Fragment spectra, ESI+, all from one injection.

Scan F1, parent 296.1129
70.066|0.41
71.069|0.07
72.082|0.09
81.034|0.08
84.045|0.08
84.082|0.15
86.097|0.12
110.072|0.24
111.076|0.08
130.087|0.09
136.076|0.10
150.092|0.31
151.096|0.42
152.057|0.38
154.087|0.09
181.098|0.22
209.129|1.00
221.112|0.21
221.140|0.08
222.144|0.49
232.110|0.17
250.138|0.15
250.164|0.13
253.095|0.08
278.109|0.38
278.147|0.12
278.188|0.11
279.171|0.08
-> Best ion formula, uncertain: C14H18NO6+. This scan alone may not settle the call. Elutes at 5.5 min.

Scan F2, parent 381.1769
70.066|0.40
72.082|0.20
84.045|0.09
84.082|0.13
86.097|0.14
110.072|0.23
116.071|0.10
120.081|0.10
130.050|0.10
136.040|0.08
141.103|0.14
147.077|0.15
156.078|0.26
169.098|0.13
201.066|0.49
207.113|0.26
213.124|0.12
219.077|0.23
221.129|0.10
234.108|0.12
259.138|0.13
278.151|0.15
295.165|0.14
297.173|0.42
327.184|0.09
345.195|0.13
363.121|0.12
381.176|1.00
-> Tentative formulas, best first: C17H25N4O6+, score 0.52. If right, neutral C17H24N4O6, [M+H]+. If C17H25N4O6+: peaks explained: 295.165 C15H23N2O4+, 278.151 C14H20N3O3+, 221.129 C12H17N2O2+, 219.077 C11H11N2O3+, 213.124 C10H17N2O3+, 207.113 C11H15N2O2+, 201.066 C11H9N2O2+, 169.098 C8H13N2O2+, 156.078 C6H10N3O2+, 147.077 C5H11N2O3+, 141.103 C7H13N2O+, 136.040 C7H6NO2+, 130.050 C5H8NO3+, 120.081 C8H10N+, 116.071 C5H10NO2+, 110.072 C5H8N3+, 86.097 C5H12N+, 84.082 C5H10N+, 84.045 C4H6NO+, 72.082 C4H10N+, 70.066 C4H8N+. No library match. Elutes at 5.5 min.

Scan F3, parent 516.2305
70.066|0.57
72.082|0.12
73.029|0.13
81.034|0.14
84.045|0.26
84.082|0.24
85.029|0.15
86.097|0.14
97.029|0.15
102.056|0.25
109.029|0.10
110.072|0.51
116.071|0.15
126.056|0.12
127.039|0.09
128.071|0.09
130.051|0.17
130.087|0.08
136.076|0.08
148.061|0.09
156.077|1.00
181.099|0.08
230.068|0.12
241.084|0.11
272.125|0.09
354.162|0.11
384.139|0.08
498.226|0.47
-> Fragments with one fitting formula: 156.077 C6H10N3O2+, 136.076 C8H10NO+, 130.087 C6H12NO2+, 130.051 C5H8NO3+, 128.071 C6H10NO2+, 127.039 C6H7O3+, 126.056 C6H8NO2+, 116.071 C5H10NO2+, 110.072 C5H8N3+, 109.029 C6H5O2+, 102.056 C4H8NO2+, 97.029 C5H5O2+, 86.097 C5H12N+, 85.029 C4H5O2+, 84.082 C5H10N+, 84.045 C4H6NO+, 81.034 C5H5O+, 73.029 C3H5O2+, 72.082 C4H10N+, 70.066 C4H8N+. Often a marker: 110.072 (histidine immonium), 84.082 (lysine or pipecolate immonium), 84.045 (glutamate or glutamine fragment); isomers are possible. Tentative formulas, best first: C21H34N5O10+, score 0.12. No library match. Elutes at 5.5 min.

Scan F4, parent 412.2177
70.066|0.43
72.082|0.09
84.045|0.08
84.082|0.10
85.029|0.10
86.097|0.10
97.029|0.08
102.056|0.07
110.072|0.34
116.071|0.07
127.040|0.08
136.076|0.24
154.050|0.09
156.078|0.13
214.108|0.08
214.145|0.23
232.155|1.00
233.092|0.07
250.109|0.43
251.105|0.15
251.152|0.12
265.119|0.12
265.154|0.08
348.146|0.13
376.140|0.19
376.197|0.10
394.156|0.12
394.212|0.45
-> Likely formula C17H33NO10 ([M+H]+, ion C17H34NO10+). Elutes at 5.5 min.

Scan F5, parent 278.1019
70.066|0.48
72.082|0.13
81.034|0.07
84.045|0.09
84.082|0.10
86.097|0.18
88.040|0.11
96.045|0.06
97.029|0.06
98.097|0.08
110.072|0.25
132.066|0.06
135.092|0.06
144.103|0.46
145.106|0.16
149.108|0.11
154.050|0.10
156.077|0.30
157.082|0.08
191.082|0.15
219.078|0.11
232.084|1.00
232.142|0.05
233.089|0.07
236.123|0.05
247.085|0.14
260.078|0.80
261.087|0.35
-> Fragments with one fitting formula: 156.077 C6H10N3O2+, 154.050 C7H8NO3+, 144.103 C7H14NO2+, 135.092 C8H11N2+, 132.066 C5H10NO3+, 110.072 C5H8N3+, 98.097 C6H12N+, 97.029 C5H5O2+, 96.045 C5H6NO+, 88.040 C3H6NO2+, 86.097 C5H12N+, 84.082 C5H10N+, 84.045 C4H6NO+, 81.034 C5H5O+, 72.082 C4H10N+, 70.066 C4H8N+. Often a marker: 110.072 (histidine immonium), 86.097 (leucine or isoleucine immonium), 70.066 (proline immonium); isomers are possible. No formula scored well. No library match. Elutes at 5.5 min.

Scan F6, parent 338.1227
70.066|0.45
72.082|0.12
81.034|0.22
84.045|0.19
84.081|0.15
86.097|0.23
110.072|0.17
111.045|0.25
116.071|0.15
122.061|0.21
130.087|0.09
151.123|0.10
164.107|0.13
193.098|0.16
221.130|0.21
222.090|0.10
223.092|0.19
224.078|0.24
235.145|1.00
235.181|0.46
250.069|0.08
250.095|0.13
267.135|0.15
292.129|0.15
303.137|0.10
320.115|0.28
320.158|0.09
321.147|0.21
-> Fragments with one fitting formula: 151.123 C9H15N2+, 130.087 C6H12NO2+, 122.061 C7H8NO+, 116.071 C5H10NO2+, 111.045 C6H7O2+, 110.072 C5H8N3+, 86.097 C5H12N+, 84.081 C5H10N+, 84.045 C4H6NO+, 81.034 C5H5O+, 72.082 C4H10N+, 70.066 C4H8N+. Often a marker: 110.072 (histidine immonium), 86.097 (leucine or isoleucine immonium), 84.045 (glutamate or glutamine fragment); isomers are possible. No formula scored well. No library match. Elutes at 5.5 min.

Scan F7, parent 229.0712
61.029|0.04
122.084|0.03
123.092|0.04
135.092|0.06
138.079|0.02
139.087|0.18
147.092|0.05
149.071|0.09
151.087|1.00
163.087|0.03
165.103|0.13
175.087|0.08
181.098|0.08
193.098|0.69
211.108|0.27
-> Fragments with one fitting formula: 151.087 C8H11N2O+. No formula scored well. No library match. Elutes at 5.5 min.

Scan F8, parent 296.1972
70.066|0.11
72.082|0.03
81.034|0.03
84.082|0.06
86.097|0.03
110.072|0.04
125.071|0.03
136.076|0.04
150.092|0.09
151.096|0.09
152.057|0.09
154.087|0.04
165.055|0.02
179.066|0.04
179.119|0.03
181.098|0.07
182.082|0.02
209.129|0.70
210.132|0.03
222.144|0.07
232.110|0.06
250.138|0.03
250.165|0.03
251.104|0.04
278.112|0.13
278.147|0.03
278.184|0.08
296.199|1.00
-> Tentative formulas, best first: C15H26N3O3+, score 0.76. If right, neutral C15H25N3O3, [M+H]+. If C15H26N3O3+: fragment formulas: 209.129 C11H17N2O2+, 181.098 C9H13N2O2+, 154.087 C8H12NO2+, 150.092 C9H12NO+, 136.076 C8H10NO+, 125.071 C6H9N2O+, 110.072 C5H8N3+, 86.097 C5H12N+, 84.082 C5H10N+, 81.034 C5H5O+, 72.082 C4H10N+, 70.066 C4H8N+. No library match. Elutes at 5.5 min.

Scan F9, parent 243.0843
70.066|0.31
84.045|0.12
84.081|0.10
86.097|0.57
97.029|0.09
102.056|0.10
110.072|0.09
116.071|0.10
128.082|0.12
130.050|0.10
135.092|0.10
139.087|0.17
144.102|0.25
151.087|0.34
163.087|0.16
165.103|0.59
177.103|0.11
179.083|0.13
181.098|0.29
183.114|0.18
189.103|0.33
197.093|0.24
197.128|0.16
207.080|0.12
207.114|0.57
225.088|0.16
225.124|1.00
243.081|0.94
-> Fragments with one fitting formula: 151.087 C8H11N2O+, 139.087 C7H11N2O+, 135.092 C8H11N2+, 128.082 C5H10N3O+, 110.072 C5H8N3+, 102.056 C4H8NO2+, 84.081 C5H10N+, 84.045 C4H6NO+, 70.066 C4H8N+. Often a marker: 70.066 (proline immonium); isomers are possible. No formula scored well. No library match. Elutes at 5.5 min.

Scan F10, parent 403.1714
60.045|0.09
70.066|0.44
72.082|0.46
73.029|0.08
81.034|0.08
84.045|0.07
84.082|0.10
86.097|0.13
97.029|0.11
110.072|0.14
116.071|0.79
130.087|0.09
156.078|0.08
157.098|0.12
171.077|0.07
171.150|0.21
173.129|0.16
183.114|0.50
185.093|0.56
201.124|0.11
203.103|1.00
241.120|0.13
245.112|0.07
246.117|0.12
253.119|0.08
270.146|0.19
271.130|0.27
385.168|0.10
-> Losses from the precursor: C5H8O4 to 271.130, C6H10O5 to 241.120. Fragments with one fitting formula: 173.129 C8H17N2O2+, 171.150 C9H19N2O+, 171.077 C7H11N2O3+, 157.098 C7H13N2O2+, 130.087 C6H12NO2+, 116.071 C5H10NO2+, 110.072 C5H8N3+, 97.029 C5H5O2+, 86.097 C5H12N+, 84.082 C5H10N+, 84.045 C4H6NO+, 81.034 C5H5O+, 73.029 C3H5O2+, 72.082 C4H10N+, 70.066 C4H8N+. Often a marker: 70.066 (proline immonium); isomers are possible. Tentative formulas, best first: C17H27N2O9+, score 0.42. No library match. Elutes at 5.5 min.

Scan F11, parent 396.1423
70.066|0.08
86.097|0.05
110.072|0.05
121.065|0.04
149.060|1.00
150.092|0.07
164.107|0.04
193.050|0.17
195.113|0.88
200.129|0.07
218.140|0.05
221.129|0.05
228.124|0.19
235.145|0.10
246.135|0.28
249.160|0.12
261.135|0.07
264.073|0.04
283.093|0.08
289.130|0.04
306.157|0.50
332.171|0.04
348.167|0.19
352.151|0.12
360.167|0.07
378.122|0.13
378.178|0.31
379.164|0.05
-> Fragments with one fitting formula: 150.092 C9H12NO+, 110.072 C5H8N3+, 86.097 C5H12N+, 70.066 C4H8N+. No formula scored well. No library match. Elutes at 5.5 min.

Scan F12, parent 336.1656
70.066|0.71 <C4H8N+>
72.082|0.22 <C4H10N+>
81.034|0.32 <C5H5O+>
84.045|0.22 <C4H6NO+>
84.082|0.23 <C5H10N+>
85.029|0.26 <C4H5O2+>
86.097|1.00 <C5H12N+>
96.045|0.57 <C5H6NO+>
110.072|0.31
116.071|0.36 <C5H10NO2+>
127.040|0.28 <C6H7O3+>
132.102|0.45 <C6H14NO2+>
133.032|0.22
142.051|0.24 <C6H8NO3+>
144.102|0.30 <C7H14NO2+>
164.107|0.21 <C10H14NO+>
187.061|0.21 <C8H11O5+>
194.118|0.29 <C11H16NO2+>
210.113|1.00 <C11H16NO3+>
212.129|0.39 <C11H18NO3+>
222.089|0.68
240.124|0.38 <C12H18NO4+ loss of C2H8O4>
246.077|0.82
272.150|0.86 <C13H22NO5+ loss of CH2O2 + H2O>
290.161|0.25 <C13H24NO6+ loss of CH2O2>
300.146|0.28 <C14H22NO6+ loss of 2 H2O>
318.100|0.36
318.153|1.00
-> Likely formula C14H25NO8 ([M+H]+, ion C14H26NO8+). (p = 0.99). Elutes at 5.5 min.

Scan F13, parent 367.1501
70.066|0.20 <C4H8N+>
72.082|0.08 <C4H10N+>
81.034|0.07 <C5H5O+>
84.045|0.06 <C4H6NO+>
84.082|0.06 <C5H10N+>
85.029|0.05 <C4H5O2+>
86.097|0.11 <C5H12N+>
97.029|0.06 <C5H5O2+>
110.072|0.14
116.072|0.04 <C5H10NO2+>
127.040|0.04 <C6H7O3+>
136.076|0.06 <C8H10NO+>
156.078|0.08
182.081|0.04
185.092|0.04 <C8H13N2O3+>
188.072|0.09 <C11H10NO2+>
195.114|0.31 <C10H15N2O2+>
205.098|0.05 <C11H13N2O2+>
207.113|0.05 <C11H15N2O2+>
213.124|0.06 <C10H17N2O3+>
224.079|0.13
236.077|0.13 <C8H14NO7+>
259.109|0.04 <C14H15N2O3+>
277.119|0.10 <C14H17N2O4+ loss of C3H6O3>
349.143|0.11
350.123|0.05
350.184|0.04
367.153|1.00 <C17H23N2O7+ (precursor)>
-> Likely formula C17H22N2O7 ([M+H]+, ion C17H23N2O7+). (p = 0.83). Elutes at 5.5 min.

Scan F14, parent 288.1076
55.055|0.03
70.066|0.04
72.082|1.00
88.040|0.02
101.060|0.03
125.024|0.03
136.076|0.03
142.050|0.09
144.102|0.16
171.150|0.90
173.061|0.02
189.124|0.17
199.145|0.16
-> Best ion formula, uncertain: C12H18NO7+. Much of the strong signal is not assigned to this ion. Elutes at 5.5 min.

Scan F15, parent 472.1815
70.066|0.83 <C4H8N+>
72.081|0.16 <C4H10N+>
81.034|0.14 <C5H5O+>
84.045|0.16 <C4H6NO+>
84.082|0.20 <C5H10N+>
85.029|0.29 <C4H5O2+>
86.097|0.14 <C5H12N+>
97.029|0.21 <C5H5O2+>
102.055|0.12 <C4H8NO2+>
110.072|0.24
116.071|0.15 <C5H10NO2+>
120.081|0.18 <C8H10N+>
127.040|0.17 <C6H7O3+>
129.103|0.27
166.087|0.32 <C9H12NO2+>
168.066|0.15 <C8H10NO3+>
178.087|0.17 <C10H12NO2+>
226.120|0.19 <C12H18O4+•>
244.098|0.26 <C14H14NO3+>
246.114|0.12 <C14H16NO3+>
264.124|0.38 <C14H18NO4+>
292.119|1.00 <C15H18NO5+>
297.111|0.13
310.130|0.83 <C15H20NO6+>
408.169|0.20
418.152|0.16 <C21H24NO8+ loss of 3 H2O>
436.158|0.21
454.177|0.25
-> Best ion formula, uncertain: C21H30NO11+. (p = 0.72). Elutes at 5.5 min.

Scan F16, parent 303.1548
55.055|0.04 <C4H7+>
70.066|0.47 <C4H8N+>
71.069|0.04
72.082|1.00 <C4H10N+>
84.082|0.05 <C5H10N+>
86.097|0.07 <C5H12N+>
110.072|0.15
125.048|0.08
126.056|0.05 <C6H8NO2+>
128.071|0.07 <C6H10NO2+>
156.077|0.40
160.097|0.19 <C7H14NO3+>
170.138|0.05
171.150|0.38 <C9H19N2O+>
173.093|0.08 <C7H13N2O3+>
180.102|0.12 <C10H14NO2+>
195.113|0.04 <C10H15N2O2+>
199.145|0.04 <C10H19N2O2+>
204.106|0.07
213.099|0.13
226.108|0.08 <C11H16NO4+ loss of C2H7NO2>
237.124|0.05 <C12H17N2O3+ loss of CH6O3>
255.135|0.07 <C12H19N2O4+ loss of CH4O2>
258.135|0.12 <C12H20NO5+ loss of CH3NO>
267.135|0.08 <C13H19N2O4+ loss of 2 H2O>
270.146|0.14
285.149|0.14
286.131|0.06
-> Best ion formula, uncertain: C13H23N2O6+. (p = 0.84). Elutes at 5.5 min.

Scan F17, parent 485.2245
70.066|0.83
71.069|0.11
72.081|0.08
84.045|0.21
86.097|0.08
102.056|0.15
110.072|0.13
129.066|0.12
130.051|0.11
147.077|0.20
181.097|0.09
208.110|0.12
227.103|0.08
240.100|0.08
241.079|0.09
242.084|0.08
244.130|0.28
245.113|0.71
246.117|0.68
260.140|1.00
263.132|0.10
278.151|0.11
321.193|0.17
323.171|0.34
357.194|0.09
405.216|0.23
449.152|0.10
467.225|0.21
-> Fragments with one fitting formula: 147.077 C5H11N2O3+, 130.051 C5H8NO3+, 129.066 C5H9N2O2+, 110.072 C5H8N3+, 102.056 C4H8NO2+, 86.097 C5H12N+, 84.045 C4H6NO+, 72.081 C4H10N+, 70.066 C4H8N+. Often a marker: 84.045 (glutamate or glutamine fragment), 70.066 (proline immonium); isomers are possible. No formula scored well. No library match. Elutes at 5.5 min.

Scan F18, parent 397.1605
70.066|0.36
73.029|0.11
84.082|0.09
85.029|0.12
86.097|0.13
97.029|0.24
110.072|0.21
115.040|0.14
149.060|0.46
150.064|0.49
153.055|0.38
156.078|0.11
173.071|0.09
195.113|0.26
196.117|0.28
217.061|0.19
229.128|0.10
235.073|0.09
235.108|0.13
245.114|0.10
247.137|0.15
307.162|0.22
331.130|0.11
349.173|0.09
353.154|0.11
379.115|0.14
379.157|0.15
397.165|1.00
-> Losses from the precursor: C6H10O5 to 235.108. Fragments with one fitting formula: 156.078 C6H10N3O2+, 153.055 C8H9O3+, 115.040 C5H7O3+, 110.072 C5H8N3+, 97.029 C5H5O2+, 86.097 C5H12N+, 85.029 C4H5O2+, 84.082 C5H10N+, 73.029 C3H5O2+, 70.066 C4H8N+. Often a marker: 110.072 (histidine immonium), 86.097 (leucine or isoleucine immonium), 84.082 (lysine or pipecolate immonium); isomers are possible. No formula scored well. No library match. Elutes at 5.5 min.

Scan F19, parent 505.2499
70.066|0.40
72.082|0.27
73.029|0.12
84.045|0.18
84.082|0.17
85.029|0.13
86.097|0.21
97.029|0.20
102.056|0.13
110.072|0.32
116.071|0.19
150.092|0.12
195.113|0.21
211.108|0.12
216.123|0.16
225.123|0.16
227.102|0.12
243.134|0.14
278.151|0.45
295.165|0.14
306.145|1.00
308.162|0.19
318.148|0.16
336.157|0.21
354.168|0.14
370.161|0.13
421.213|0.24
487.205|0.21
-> Fragments with one fitting formula: 150.092 C9H12NO+, 116.071 C5H10NO2+, 110.072 C5H8N3+, 102.056 C4H8NO2+, 97.029 C5H5O2+, 86.097 C5H12N+, 85.029 C4H5O2+, 84.082 C5H10N+, 84.045 C4H6NO+, 73.029 C3H5O2+, 72.082 C4H10N+, 70.066 C4H8N+. Often a marker: 110.072 (histidine immonium), 86.097 (leucine or isoleucine immonium), 84.082 (lysine or pipecolate immonium); isomers are possible. No formula scored well. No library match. Elutes at 5.6 min.

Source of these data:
Source given for the study: cereal vinegar sediment (food)
Mass spectrometer: Q Exactive HF-X
Run details: material: cereal vinegar sediment; extract: 80% methanol; method: positive mode, HSS T3, Q Exactive HF-X
Title: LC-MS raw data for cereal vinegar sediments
Keywords: cereal vinegar sediment, LC-MS
Accession: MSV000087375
